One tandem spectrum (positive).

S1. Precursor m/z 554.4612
[133.0856, 1000]
[89.0598, 800]
[71.0860, 706] = C5H11+
[229.1410, 410]
[479.2705, 309]
[83.0486, 284] = C5H7O+
[255.1552, 274]
[117.0912, 274] = C6H13O2+
[391.2405, 273]
[118.8955, 273]
[244.2808, 270]
[75.0354, 267]
[372.7950, 246]
[79.9598, 229]
Assignment: Tentatively CCCCCCCCCCCCCCCOCCOCCOCCOCCOCCOCCOCCO or a related isomer (C29H60O8, [M+NH4]+). Estimated probability 0.51. Eluted at 648 s.
Chance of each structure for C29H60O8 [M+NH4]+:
- CCCCCCCCCCCCCCCOCCOCCOCCOCCOCCOCCOCCO: 34%
- CCCCCCCCCCOCCOCCOCCOCCOCCOCCOCCOCCCCC: 14%
- CCCCCCCCOCCOCCOCCOCCOCCOCCOCCOCCCCCCC: 5%
- CCCCCCCCCCOCCOCCOCCOCCOCCOCCOCCOCC(C)CC: 3%
- none of these: 44%

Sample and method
Source given for the study: environmental samples
MS platform: LTQ Orbitrap Elite
This injection: setting: coastal air; material: aerosol; method: LC-MS/MS positive mode, LTQ Orbitrap Elite; latitude and longitude as deposited: 32.63 N, 117.14 W
Study: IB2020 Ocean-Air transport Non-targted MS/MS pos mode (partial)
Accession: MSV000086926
